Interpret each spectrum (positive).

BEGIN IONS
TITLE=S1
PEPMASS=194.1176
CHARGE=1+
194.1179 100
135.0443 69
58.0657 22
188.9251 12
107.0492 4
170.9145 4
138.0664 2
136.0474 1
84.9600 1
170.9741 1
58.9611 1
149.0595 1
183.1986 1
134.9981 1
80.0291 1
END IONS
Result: [M]+ of C11H16NO2; a weak lead is (4-carboxyphenyl)methyl-trimethylazanium, C[N+](C)(C)Cc1ccc(C(=O)O)cc1 or something close to it. Observed at 0.0 min.
Possible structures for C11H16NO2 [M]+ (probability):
(4-carboxyphenyl)methyl-trimethylazanium, C[N+](C)(C)Cc1ccc(C(=O)O)cc1, p=0.39
(3-carboxyphenyl)methyl-trimethylazanium, C[N+](C)(C)Cc1cccc(C(=O)O)c1, p=0.03
none of these, p=0.58
Peak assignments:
58.0657 C3H8N+ (loss of C8H8O2)
107.0492 C7H7O+ (loss of C4H9NO)
135.0443 C8H7O2+ (loss of C3H9N)
194.1179 C11H16NO2+ (precursor)

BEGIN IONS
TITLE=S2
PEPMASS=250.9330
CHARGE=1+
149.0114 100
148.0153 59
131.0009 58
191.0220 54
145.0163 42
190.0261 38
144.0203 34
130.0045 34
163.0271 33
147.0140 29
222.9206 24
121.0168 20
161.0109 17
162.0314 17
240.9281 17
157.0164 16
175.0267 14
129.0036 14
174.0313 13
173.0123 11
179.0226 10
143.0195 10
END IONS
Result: Reads as inorganic or metal-containing ion. A better scan would help confirm this. Observed at 0.2 min.

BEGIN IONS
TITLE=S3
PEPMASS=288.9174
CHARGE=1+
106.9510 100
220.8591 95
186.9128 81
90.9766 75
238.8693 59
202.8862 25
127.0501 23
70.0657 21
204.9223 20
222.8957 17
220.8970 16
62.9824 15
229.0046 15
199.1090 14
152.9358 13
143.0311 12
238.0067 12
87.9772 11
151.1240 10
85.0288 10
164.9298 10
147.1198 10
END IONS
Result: Reads as inorganic or metal-containing ion. Observed at 0.2 min.

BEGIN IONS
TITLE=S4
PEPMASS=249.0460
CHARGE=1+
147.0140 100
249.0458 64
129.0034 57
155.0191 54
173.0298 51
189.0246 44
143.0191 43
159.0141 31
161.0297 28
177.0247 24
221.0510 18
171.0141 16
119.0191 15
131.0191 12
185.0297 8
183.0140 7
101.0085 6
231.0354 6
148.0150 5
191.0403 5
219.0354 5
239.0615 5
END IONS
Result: Mass differences fit CO to 221.0510, C2H4O2 to 189.0246. Observed at 0.2 min.

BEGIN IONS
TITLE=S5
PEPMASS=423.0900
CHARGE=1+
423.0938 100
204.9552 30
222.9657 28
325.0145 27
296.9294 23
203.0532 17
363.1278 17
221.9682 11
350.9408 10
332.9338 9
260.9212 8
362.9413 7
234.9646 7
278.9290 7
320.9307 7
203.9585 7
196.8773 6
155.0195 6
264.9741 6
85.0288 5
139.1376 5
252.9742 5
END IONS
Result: Reads as inorganic or metal-containing ion. Observed at 0.3 min.

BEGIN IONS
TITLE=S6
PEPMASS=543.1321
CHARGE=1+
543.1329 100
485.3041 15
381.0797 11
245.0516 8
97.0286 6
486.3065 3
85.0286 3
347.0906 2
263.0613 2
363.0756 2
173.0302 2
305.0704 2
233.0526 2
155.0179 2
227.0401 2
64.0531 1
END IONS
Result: Tentative composition C21H28NaO15+. Observed at 0.3 min.
Peak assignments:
85.0286 C4H5O2+
97.0286 C5H5O2+
173.0302 C3H9O8+
227.0401 C6H11O9+
245.0516 C6H13O10+
263.0613 C6H15O11+
381.0797 C15H18NaO10+ (loss of C6H10O5)
543.1329 C21H28NaO15+ (precursor)

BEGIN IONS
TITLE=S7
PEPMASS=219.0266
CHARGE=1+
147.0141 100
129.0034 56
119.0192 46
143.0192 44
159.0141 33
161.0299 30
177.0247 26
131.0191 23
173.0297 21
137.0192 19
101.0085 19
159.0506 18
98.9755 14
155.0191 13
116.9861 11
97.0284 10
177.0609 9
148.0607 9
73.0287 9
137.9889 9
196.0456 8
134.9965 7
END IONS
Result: Tentative composition C9H8NaO5+. Another ion of the same compound would help confirm this. Some main peaks are unassigned, so the spectrum may be mixed. Observed at 0.3 min.

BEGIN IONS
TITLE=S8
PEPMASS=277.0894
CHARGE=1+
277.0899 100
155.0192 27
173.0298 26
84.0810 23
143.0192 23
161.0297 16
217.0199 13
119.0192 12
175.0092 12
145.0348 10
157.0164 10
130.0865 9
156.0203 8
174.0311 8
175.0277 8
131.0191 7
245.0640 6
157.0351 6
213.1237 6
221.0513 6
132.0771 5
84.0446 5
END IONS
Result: Mass differences fit CH4O to 245.0640. Fragments with one fitting formula: 130.0865 C6H12NO2+, 84.0810 C5H10N+, 84.0446 C4H6NO+. Observed at 0.3 min.

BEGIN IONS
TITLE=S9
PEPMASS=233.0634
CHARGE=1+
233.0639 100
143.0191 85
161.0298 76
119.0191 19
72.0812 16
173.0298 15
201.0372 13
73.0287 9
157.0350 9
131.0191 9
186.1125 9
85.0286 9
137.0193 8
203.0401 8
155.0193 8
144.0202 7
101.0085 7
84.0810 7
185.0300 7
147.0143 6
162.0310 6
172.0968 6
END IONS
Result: Likely formula C7H14O7 ([M+Na]+, ion C7H14NaO7+). Observed at 0.3 min.

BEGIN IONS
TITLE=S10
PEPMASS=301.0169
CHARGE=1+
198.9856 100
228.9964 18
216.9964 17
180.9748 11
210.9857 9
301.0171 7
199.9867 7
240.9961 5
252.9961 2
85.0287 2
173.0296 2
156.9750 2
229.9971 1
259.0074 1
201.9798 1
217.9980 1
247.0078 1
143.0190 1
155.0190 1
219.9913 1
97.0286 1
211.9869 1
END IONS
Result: Ranked ion formulas (unconfirmed): C9H10NaO10+ 0.15. Observed at 0.3 min.

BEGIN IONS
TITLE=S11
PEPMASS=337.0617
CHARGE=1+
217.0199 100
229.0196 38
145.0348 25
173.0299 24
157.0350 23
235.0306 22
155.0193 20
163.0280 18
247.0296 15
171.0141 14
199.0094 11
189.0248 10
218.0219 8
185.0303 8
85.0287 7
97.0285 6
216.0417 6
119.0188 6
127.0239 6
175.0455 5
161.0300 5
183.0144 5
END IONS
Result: Fragments with one fitting formula: 97.0285 C5H5O2+, 85.0287 C4H5O2+. Observed at 0.3 min.

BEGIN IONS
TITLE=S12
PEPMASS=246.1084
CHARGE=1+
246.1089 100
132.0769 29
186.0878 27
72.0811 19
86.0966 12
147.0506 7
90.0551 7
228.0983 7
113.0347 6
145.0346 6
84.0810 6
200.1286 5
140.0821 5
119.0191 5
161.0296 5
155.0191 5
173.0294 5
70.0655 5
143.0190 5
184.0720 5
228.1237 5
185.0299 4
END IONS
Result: Likely formula C9H15N3O5 ([M+H]+, ion C9H16N3O5+). Observed at 0.3 min.
Peak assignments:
70.0655 C4H8N+ (loss of C5H8N2O5)
72.0811 C4H10N+ (loss of C5H6N2O5)
84.0810 C5H10N+ (loss of C4H6N2O5)
86.0966 C5H12N+ (loss of C4H4N2O5)
90.0551 C3H8NO2+ (loss of C6H8N2O3)
113.0347 C4H5N2O2+ (loss of C5H11NO3)
132.0769 C4H10N3O2+ (loss of C5H6O3)
140.0821 C6H10N3O+ (loss of C3H6O4)
184.0720 C7H10N3O3+ (loss of C2H6O2)
186.0878 C7H12N3O3+ (loss of C2H4O2)
228.0983 C9H14N3O4+ (loss of H2O)
246.1089 C9H16N3O5+ (precursor)

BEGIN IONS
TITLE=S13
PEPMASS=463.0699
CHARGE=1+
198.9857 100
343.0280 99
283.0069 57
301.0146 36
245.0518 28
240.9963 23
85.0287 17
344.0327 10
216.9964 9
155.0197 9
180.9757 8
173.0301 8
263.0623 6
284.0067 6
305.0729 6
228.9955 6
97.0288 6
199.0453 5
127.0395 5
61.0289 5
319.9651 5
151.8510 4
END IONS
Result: Mass differences fit C6H12O6 to 283.0069. Fragments with one fitting formula: 127.0395 C6H7O3+, 97.0288 C5H5O2+, 85.0287 C4H5O2+. Observed at 0.3 min.

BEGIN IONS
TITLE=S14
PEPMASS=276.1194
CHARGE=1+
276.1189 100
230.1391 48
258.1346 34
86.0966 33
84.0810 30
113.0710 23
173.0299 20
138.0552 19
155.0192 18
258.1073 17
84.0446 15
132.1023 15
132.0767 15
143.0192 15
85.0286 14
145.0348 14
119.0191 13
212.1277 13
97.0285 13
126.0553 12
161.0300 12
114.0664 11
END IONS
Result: Mass differences fit C6H10O5 to 114.0664. Fragments with one fitting formula: 138.0552 C7H8NO2+, 132.1023 C6H14NO2+, 126.0553 C6H8NO2+, 114.0664 C4H8N3O+, 113.0710 C5H9N2O+, 97.0285 C5H5O2+, 86.0966 C5H12N+, 85.0286 C4H5O2+, 84.0810 C5H10N+, 84.0446 C4H6NO+. Observed at 0.3 min.

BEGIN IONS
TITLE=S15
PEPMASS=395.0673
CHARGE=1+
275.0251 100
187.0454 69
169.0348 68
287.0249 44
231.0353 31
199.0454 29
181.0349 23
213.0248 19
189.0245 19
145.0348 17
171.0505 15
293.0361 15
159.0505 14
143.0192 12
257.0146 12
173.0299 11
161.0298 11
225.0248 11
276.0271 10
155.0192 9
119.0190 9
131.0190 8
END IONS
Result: Ranked ion formulas (unconfirmed): C18H16N2NaO5S+ 0.23. Observed at 0.3 min.

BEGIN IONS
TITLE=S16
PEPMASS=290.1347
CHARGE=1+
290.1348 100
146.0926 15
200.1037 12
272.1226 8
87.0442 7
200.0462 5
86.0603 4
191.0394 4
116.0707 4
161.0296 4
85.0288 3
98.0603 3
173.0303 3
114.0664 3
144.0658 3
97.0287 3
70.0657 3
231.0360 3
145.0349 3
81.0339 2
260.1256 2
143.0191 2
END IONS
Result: Tentative composition C11H20N3O6+. Observed at 0.3 min.
Peak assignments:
70.0657 C4H8N+
81.0339 C5H5O+
85.0288 C4H5O2+
86.0603 C4H8NO+
87.0442 C4H7O2+
97.0287 C5H5O2+ (loss of C6H15N3O4)
98.0603 C5H8NO+ (loss of C6H12N2O5)
114.0664 C4H8N3O+ (loss of C7H12O5)
116.0707 C5H10NO2+ (loss of C6H10N2O4)
144.0658 C6H10NO3+ (loss of C5H10N2O3)
146.0926 C5H12N3O2+ (loss of C6H8O4)
200.1037 C8H14N3O3+ (loss of C3H6O3)
260.1256 C10H18N3O5+ (loss of CH2O)
290.1348 C11H20N3O6+ (precursor)

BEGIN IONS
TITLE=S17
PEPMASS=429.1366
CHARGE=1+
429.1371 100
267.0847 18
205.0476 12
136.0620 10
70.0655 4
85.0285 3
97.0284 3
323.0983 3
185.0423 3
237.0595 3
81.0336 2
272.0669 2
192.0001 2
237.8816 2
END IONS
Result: Mass differences fit C6H10O5 to 267.0847. Fragments with one fitting formula: 136.0620 C5H6N5+, 85.0285 C4H5O2+, 81.0336 C5H5O+, 70.0655 C4H8N+. Ranked ion formulas (unconfirmed): C15H21N6O9+ 0.29. Observed at 0.3 min.

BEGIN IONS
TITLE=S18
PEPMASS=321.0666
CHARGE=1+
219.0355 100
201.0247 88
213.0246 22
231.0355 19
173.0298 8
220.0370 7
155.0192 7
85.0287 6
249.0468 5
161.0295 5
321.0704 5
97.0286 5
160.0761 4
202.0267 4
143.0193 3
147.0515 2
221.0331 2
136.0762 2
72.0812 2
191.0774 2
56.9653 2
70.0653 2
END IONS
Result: Reads as metal adduct ion. Observed at 0.4 min.

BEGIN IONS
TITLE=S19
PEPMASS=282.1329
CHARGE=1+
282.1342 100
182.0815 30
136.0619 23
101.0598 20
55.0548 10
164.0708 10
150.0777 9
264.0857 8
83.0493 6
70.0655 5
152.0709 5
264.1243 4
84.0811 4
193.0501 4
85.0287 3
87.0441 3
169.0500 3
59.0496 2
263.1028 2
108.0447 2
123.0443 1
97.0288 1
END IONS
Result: Tentative composition C14H20NO5+. Another ion of the same compound would help confirm this. Observed at 0.4 min.
Peak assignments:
55.0548 C4H7+
59.0496 C3H7O+
70.0655 C4H8N+
83.0493 C5H7O+ (loss of C9H13NO4)
84.0811 C5H10N+ (loss of C9H10O5)
85.0287 C4H5O2+ (loss of C10H15NO3)
87.0441 C4H7O2+ (loss of C10H13NO3)
97.0288 C5H5O2+ (loss of C9H15NO3)
101.0598 C5H9O2+ (loss of C9H11NO3)
108.0447 C6H6NO+ (loss of C8H14O4)
123.0443 C7H7O2+ (loss of C7H13NO3)
152.0709 C8H10NO2+ (loss of C6H10O3)
164.0708 C9H10NO2+ (loss of C5H10O3)
169.0500 C8H9O4+ (loss of C6H11NO)
182.0815 C9H12NO3+ (loss of C5H8O2)
193.0501 C10H9O4+ (loss of C4H11NO)
264.1243 C14H18NO4+ (loss of H2O)
282.1342 C14H20NO5+ (precursor)

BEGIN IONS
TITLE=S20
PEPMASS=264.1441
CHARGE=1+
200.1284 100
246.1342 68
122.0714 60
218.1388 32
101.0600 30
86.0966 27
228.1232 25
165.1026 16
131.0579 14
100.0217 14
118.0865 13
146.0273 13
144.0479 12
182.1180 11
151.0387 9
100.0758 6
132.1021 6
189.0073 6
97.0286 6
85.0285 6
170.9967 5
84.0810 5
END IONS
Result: Likely formula C11H21NO6 ([M+H]+, ion C11H22NO6+). Likely class: Carboxylic acids and derivatives. Observed at 0.4 min.
Possible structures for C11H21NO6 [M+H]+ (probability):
CC(C)CC(NCC(=O)C(O)C(O)CO)C(=O)O, p=0.13
none of these, p=0.87
Peak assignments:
84.0810 C5H10N+ (loss of C6H12O6)
85.0285 C4H5O2+ (loss of C7H17NO4)
86.0966 C5H12N+ (loss of C6H10O6)
97.0286 C5H5O2+ (loss of C6H17NO4)
100.0758 C5H10NO+ (loss of C6H12O5)
101.0600 C5H9O2+ (loss of C6H13NO4)
118.0865 C5H12NO2+ (loss of C6H10O4)
132.1021 C6H14NO2+ (loss of C5H8O4)
151.0387 C8H7O3+ (loss of C3H15NO3)
182.1180 C10H16NO2+ (loss of CH6O4)
200.1284 C10H18NO3+ (loss of CH2O2 + H2O)
218.1388 C10H20NO4+ (loss of CH2O2)
228.1232 C11H18NO4+ (loss of 2 H2O)
246.1342 C11H20NO5+ (loss of H2O)

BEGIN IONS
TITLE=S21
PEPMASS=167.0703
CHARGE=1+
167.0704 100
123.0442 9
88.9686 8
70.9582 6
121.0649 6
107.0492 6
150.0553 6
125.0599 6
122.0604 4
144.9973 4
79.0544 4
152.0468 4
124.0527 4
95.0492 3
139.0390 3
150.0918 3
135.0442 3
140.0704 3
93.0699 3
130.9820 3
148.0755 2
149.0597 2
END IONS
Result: Likely formula C9H10O3 ([M+H]+, ion C9H11O3+). Observed at 0.4 min.
Possible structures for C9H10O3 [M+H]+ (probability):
Homovanillin, COc1cc(CC=O)ccc1O, p=0.06
2-methoxy-3,5-dimethylcyclohexa-2,5-diene-1,4-dione, COC1=C(C)C(=O)C(C)=CC1=O, p=0.04
none of these, p=0.90
Peak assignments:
79.0544 C6H7+ (loss of C3H4O3)
93.0699 C7H9+ (loss of C2H2O3)
95.0492 C6H7O+ (loss of C3H4O2)
107.0492 C7H7O+ (loss of C2H4O2)
121.0649 C8H9O+ (loss of CH2O2)
123.0442 C7H7O2+ (loss of C2H4O)
124.0527 C7H8O2+•
125.0599 C7H9O2+ (loss of C2H2O)
135.0442 C8H7O2+ (loss of CH4O)
139.0390 C7H7O3+ (loss of C2H4)
149.0597 C9H9O2+ (loss of H2O)
152.0468 C8H8O3+•
167.0704 C9H11O3+ (precursor)

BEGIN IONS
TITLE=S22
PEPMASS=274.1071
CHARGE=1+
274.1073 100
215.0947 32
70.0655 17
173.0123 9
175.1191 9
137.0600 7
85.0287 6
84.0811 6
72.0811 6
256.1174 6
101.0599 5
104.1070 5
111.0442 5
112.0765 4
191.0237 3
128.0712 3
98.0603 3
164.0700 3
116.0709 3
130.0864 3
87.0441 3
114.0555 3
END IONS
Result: Tentative composition C15H16NO4+. A better scan would help confirm this. Observed at 0.4 min.
Peak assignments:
70.0655 C4H8N+
72.0811 C4H10N+
84.0811 C5H10N+ (loss of C10H6O4)
85.0287 C4H5O2+ (loss of C11H11NO2)
87.0441 C4H7O2+ (loss of C11H9NO2)
98.0603 C5H8NO+ (loss of C10H8O3)
101.0599 C5H9O2+ (loss of C10H7NO2)
111.0442 C6H7O2+ (loss of C9H9NO2)
112.0765 C6H10NO+ (loss of C9H6O3)
114.0555 C5H8NO2+ (loss of C10H8O2)
116.0709 C5H10NO2+ (loss of C10H6O2)
128.0712 C6H10NO2+ (loss of C9H6O2)
137.0600 C8H9O2+ (loss of C7H7NO2)
164.0700 C9H10NO2+ (loss of C6H6O2)
215.0947 C13H13NO2+•
274.1073 C15H16NO4+ (precursor)

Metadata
Species: Homo sapiens
Acquired on: Q Exactive
This injection: extract: 90% ethanol; method: C18 RP-UHPLC Q Exactive positive; material: feces; swab type: S2
Data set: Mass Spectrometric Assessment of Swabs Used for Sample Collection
